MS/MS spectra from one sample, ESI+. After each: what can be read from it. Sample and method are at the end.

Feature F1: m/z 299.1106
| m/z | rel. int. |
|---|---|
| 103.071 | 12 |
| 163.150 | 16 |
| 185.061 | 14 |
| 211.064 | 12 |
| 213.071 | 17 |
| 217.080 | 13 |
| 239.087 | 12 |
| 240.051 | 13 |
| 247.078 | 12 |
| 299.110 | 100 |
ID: Ion formula probably C12H20NaO7+. This spectrum alone may not be enough to confirm it. Some main peaks are unassigned, so the spectrum may be mixed. Elutes at 4.1 min.

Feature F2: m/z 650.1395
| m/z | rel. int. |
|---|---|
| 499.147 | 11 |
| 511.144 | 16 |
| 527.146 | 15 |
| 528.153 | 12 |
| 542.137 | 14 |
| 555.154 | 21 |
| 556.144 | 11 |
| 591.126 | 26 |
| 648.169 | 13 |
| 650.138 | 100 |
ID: Formula candidates: C20H34N3O17P2+, score 0.23; C25H32NO17S+, score 0.15. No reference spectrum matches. Elutes at 7.8 min.

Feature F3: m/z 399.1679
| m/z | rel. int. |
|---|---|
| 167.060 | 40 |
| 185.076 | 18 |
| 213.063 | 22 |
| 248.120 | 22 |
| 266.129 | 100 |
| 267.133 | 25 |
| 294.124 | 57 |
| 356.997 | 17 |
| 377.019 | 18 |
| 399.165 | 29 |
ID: Formula candidates: C20H23N4O5+, score 0.08. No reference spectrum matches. Elutes at 6.5 min.

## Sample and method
Source given for the study: mixed oral bacterial isolates
MS platform: maXis
Sample metadata: material: biofilm extract
Title: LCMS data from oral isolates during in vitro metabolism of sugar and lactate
Keywords: oral bacteria
Repository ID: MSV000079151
